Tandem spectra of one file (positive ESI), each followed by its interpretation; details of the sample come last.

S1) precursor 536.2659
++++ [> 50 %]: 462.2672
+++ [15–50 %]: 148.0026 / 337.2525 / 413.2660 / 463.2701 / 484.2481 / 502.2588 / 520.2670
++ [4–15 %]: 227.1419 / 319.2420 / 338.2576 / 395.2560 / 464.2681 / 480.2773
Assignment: Tentative composition C26H43NNaO7S+. Retention 261 s.

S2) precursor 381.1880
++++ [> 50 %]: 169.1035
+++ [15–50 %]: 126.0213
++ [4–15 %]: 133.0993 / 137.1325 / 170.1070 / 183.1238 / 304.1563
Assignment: Tentative formulas, best first: C16H33N2O4S2+ 0.08. Retention 269 s.

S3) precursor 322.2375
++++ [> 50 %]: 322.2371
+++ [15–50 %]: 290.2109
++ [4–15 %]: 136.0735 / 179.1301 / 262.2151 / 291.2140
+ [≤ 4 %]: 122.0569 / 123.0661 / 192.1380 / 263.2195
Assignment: Ion formula C19H32NO3+; adduct and structure open. This scan alone may not settle the call. Retention 287 s.

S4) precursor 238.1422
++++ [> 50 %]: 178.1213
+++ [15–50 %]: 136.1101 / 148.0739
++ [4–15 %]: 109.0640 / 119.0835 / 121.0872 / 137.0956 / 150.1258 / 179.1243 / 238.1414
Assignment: Ion C13H20NO3+, likely [M+H]+ of C13H19NO3; structure open. Retention 295 s.
Assigned peaks: 109.0640 = C7H9O+ | 136.1101 = C9H14N+ | 137.0956 = C9H13O+ | 148.0739 = C9H10NO+ (loss of C4H10O2) | 150.1258 = C10H16N+ (loss of C3H4O3) | 178.1213 = C11H16NO+ (loss of C2H4O2) | 238.1414 = precursor

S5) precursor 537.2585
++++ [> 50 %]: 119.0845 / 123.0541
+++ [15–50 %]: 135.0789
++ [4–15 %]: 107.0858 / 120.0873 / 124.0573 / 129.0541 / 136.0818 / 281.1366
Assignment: Small ions: 129.0541 C6H9O3+, 119.0845 C9H11+. Retention 348 s.

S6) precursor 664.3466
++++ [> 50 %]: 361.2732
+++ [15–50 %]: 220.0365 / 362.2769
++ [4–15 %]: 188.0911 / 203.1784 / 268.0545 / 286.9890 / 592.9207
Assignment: Ion C31H55NO12P+, likely [M+H]+ of C31H54NO12P; structure open. Retention 362 s.
Assigned peaks: 188.0911 = C8H14NO4+ | 203.1784 = C15H23+ | 268.0545 = C8H15NO7P+
Ranked candidates for C31H54NO12P [M+H]+: CCCCCC=CCC=CCC=CCC=CCCCC(=O)OC(CO)COP(=O)(O)OCCNCC1(O)OCC(O)C(O)C1O (in silico), p=0.15 | CCCCCC=CCC=CCC=CCC=CCCCC(=O)OCC(O)COP(=O)(O)OCCNCC1(O)OCC(O)C(O)C1O (in silico), p=0.06 | not listed, p=0.79

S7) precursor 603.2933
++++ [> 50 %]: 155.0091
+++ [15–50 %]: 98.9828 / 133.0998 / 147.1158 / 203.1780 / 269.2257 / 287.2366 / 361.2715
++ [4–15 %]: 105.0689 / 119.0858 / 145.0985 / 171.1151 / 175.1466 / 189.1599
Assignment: Tentative composition C29H48O11P+. Retention 368 s.
Assigned peaks: 98.9828 = H4O4P+ | 105.0689 = C8H9+ | 133.0998 = C10H13+ | 147.1158 = C11H15+ | 155.0091 = C3H8O5P+ | 171.1151 = C13H15+ | 175.1466 = C13H19+ | 203.1780 = C15H23+ | 269.2257 = C20H29+ | 361.2715 = C23H37O3+

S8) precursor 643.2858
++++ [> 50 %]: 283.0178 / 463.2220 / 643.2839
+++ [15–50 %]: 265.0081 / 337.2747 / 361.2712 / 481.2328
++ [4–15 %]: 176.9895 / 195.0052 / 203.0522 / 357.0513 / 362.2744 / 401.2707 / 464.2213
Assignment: Ion formula C29H49NaO12P+; adduct and structure open. Retention 369 s.
Assigned peaks: 203.0522 = C8H11O6+ | 357.0513 = C9H19NaO11P+ | 361.2712 = C23H37O3+ | 481.2328 = C25H38O7P+ | 643.2839 = precursor

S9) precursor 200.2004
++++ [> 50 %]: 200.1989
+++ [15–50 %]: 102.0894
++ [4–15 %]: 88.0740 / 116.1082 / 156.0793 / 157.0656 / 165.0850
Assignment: Ion formula C12H26NO+; adduct and structure open. This scan alone may not settle the call. Retention 372 s.

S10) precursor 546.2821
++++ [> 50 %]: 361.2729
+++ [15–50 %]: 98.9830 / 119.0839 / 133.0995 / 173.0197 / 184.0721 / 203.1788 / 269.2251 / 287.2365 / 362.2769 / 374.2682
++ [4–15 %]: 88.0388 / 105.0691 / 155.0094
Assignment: A weak lead: LPS 20:4, C26H44NO9P, [M+H]+. Retention 372 s.
Assigned peaks: 88.0388 = C3H6NO2+ | 98.9830 = H4O4P+ | 105.0691 = C8H9+ | 119.0839 = C9H11+ | 133.0995 = C10H13+ | 155.0094 = C3H8O5P+ | 173.0197 = C3H10O6P+ | 184.0721 = C5H15NO4P+ | 203.1788 = C15H23+ | 269.2251 = C20H29+ | 361.2729 = C23H37O3+ | 374.2682 = C23H36NO3+

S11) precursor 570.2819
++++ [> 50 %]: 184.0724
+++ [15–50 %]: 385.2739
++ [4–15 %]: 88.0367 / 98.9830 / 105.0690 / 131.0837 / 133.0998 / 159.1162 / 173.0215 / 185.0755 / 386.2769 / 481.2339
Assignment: Probably LPS 22:6, C28H44NO9P, as [M+H]+. Retention 374 s.
Assigned peaks: 98.9830 = H4O4P+ | 105.0690 = C8H9+ | 131.0837 = C10H11+ | 133.0998 = C10H13+ | 159.1162 = C12H15+ | 184.0724 = C5H15NO4P+

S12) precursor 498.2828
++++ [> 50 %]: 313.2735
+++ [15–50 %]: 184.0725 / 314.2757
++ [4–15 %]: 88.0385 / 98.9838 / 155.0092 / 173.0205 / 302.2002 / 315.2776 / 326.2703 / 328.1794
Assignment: Ion formula C22H45NO9P+; adduct and structure open. Retention 384 s.

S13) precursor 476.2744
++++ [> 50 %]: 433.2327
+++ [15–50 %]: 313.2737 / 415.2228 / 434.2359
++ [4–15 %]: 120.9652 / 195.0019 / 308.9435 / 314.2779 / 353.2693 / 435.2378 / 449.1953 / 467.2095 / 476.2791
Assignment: Ion formula C21H44NNaO7P+; adduct and structure open. This scan alone may not settle the call. Retention 387 s.

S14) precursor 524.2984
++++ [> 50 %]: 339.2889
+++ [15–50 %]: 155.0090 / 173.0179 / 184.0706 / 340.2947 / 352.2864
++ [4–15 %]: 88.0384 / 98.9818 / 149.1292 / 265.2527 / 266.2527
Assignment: Tentative composition C24H47NO9P+. This scan alone may not settle the call. Retention 393 s.

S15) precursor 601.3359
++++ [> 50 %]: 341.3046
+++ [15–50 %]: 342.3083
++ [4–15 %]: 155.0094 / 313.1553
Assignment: Ion formula C27H54O12P+; adduct and structure open. Retention 418 s.

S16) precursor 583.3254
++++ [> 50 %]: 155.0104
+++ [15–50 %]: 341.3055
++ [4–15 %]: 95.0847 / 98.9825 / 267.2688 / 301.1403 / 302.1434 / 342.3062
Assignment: Tentative composition C27H52O11P+. This scan alone may not settle the call. Retention 418 s.

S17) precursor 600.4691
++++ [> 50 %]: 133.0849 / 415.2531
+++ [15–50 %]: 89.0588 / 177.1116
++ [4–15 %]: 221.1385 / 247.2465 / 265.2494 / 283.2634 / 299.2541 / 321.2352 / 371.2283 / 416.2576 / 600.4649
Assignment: Likely Polidocanol, CCCCCCCCCCCCOCCOCCOCCOCCOCCOCCOCCOCCOCCO or a close isomer (C30H62O10, [M+NH4]+). Retention 434 s.
Assigned peaks: 89.0588 = C4H9O2+ | 133.0849 = C6H13O3+ | 177.1116 = C8H17O4+ | 265.2494 = C18H33O+ | 299.2541 = C18H35O3+ | 600.4649 = precursor
Ranked candidates for C30H62O10 [M+NH4]+: Polidocanol, CCCCCCCCCCCCOCCOCCOCCOCCOCCOCCOCCOCCOCCO, p=0.72 | not listed, p=0.28

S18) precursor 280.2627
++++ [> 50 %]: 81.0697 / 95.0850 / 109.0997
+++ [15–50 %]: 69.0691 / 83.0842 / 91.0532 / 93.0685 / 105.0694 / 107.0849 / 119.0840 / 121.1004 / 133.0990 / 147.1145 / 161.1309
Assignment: A weak lead: FA 18:2 amide, C18H33NO, [M+H]+. Retention 450 s.
Assigned peaks: 69.0691 = C5H9+ | 81.0697 = C6H9+ | 83.0842 = C6H11+ | 91.0532 = C7H7+ | 93.0685 = C7H9+ | 95.0850 = C7H11+ | 105.0694 = C8H9+ | 107.0849 = C8H11+ | 109.0997 = C8H13+ | 119.0840 = C9H11+ | 121.1004 = C9H13+

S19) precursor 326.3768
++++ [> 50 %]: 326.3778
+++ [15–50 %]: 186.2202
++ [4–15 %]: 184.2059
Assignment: [M]+ of C22H48N; a weak lead is Didecyl-dimethylammonium, CCCCCCCCCC[N+](C)(C)CCCCCCCCCC or something close to it. Likely class: Organonitrogen compounds. This scan alone may not settle the call. Retention 453 s.
Assigned peaks: 186.2202 = C12H28N+ | 326.3778 = precursor
Ranked candidates for C22H48N [M]+: Didecyl-dimethylammonium, CCCCCCCCCC[N+](C)(C)CCCCCCCCCC, p=0.60 | not listed, p=0.40

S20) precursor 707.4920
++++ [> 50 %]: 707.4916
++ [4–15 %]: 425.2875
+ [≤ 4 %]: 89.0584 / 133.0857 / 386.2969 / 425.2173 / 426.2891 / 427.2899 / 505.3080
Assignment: Small ions: 133.0857 C6H13O3+, 89.0584 C4H9O2+. Retention 454 s.

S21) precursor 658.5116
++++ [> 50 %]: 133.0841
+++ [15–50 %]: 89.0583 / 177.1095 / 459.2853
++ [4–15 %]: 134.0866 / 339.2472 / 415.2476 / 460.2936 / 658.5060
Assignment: Tentative composition C33H72NO11+. This scan alone may not settle the call. Retention 456 s.
Assigned peaks: 89.0583 = C4H9O2+ | 133.0841 = C6H13O3+ | 658.5060 = precursor
Ranked candidates for C33H68O11 [M+NH4]+: CCCCCCCCCCCC(C)OCCOCCOCCOCCOCCOCCOCCOCCOCCOCCO, p=0.12 | C13-Alcohol-10-ethoxylate, CCCCCCCCCCCCCOCCOCCOCCOCCOCCOCCOCCOCCOCCOCCO, p=0.07 | not listed, p=0.81

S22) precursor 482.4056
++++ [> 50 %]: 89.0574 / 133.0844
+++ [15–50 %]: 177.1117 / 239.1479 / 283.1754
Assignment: [M+NH4]+ of C25H52O7; a weak lead is CCCCCCCCCCCCCOCCOCCOCCOCCOCCOCCO or something close to it. Likely class: Organooxygen compounds. Retention 461 s.
Assigned peaks: 239.1479 = C10H23O6+
Ranked candidates for C25H52O7 [M+NH4]+: CCCCCCCCCCCCCOCCOCCOCCOCCOCCOCCO, p=0.50 | not listed, p=0.50

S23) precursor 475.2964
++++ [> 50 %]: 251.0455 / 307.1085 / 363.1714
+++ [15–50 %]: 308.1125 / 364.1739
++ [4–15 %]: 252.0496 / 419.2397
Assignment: [M+H]+ of C28H43O4P; best candidate, uncertain: bis(2,4-ditert-butylphenyl) hydrogen phosphate, CC(C)(C)c1ccc(OP(=O)(O)Oc2ccc(C(C)(C)C)cc2C(C)(C)C)c(C(C)(C)C)c1. This scan alone may not settle the call. Retention 480 s.
Assigned peaks: 251.0455 = C12H12O4P+ | 307.1085 = C16H20O4P+
Ranked candidates for C28H43O4P [M+H]+: bis(2,4-ditert-butylphenyl) hydrogen phosphate, CC(C)(C)c1ccc(OP(=O)(O)Oc2ccc(C(C)(C)C)cc2C(C)(C)C)c(C(C)(C)C)c1, p=0.54 | not listed, p=0.46

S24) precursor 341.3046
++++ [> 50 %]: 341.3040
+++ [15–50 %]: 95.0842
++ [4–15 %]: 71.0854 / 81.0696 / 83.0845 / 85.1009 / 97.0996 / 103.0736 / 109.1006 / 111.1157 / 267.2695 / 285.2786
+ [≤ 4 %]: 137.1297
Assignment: Probably MG 18:0, C21H42O4, as [M+H-H2O]+. Retention 518 s.
Assigned peaks: 71.0854 = C5H11+ | 81.0696 = C6H9+ | 83.0845 = C6H11+ | 85.1009 = C6H13+ | 95.0842 = C7H11+ | 97.0996 = C7H13+ | 103.0736 = C5H11O2+ | 109.1006 = C8H13+ | 111.1157 = C8H15+ | 341.3040 = precursor

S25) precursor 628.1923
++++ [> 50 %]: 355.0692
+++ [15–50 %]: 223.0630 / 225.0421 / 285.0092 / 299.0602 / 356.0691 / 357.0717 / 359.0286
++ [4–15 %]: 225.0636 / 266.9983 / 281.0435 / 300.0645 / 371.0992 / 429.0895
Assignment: Likely siloxane background ion. Retention 545 s.

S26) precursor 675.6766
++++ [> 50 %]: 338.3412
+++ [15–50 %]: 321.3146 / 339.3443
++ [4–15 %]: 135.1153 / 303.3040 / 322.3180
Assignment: Ion formula C44H87N2O2+; adduct and structure open. Retention 553 s.

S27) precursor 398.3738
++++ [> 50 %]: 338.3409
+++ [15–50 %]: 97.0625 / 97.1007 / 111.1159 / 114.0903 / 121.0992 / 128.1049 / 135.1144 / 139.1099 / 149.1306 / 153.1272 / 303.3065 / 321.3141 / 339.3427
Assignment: Small ions: 149.1306 C11H17+, 111.1159 C8H15+, 97.1007 C7H13+. Tentative formulas, best first: C23H48N3O2+ 0.16. Retention 554 s.

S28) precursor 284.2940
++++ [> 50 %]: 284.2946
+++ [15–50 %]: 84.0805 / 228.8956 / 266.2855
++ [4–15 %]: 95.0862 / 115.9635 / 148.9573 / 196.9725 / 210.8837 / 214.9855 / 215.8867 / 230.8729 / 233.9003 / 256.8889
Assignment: Small ions: 84.0805 C5H10N+. Possible markers: 84.0805 (lysine or pipecolate immonium). Retention 558 s.

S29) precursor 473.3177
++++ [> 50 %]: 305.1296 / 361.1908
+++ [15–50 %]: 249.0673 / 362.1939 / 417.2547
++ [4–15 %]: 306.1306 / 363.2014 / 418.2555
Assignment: Tentative formulas, best first: C28H45N2O2S+ 0.09. Retention 560 s.

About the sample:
Organism or sample type: Mus musculus
Acquired on: impact
Study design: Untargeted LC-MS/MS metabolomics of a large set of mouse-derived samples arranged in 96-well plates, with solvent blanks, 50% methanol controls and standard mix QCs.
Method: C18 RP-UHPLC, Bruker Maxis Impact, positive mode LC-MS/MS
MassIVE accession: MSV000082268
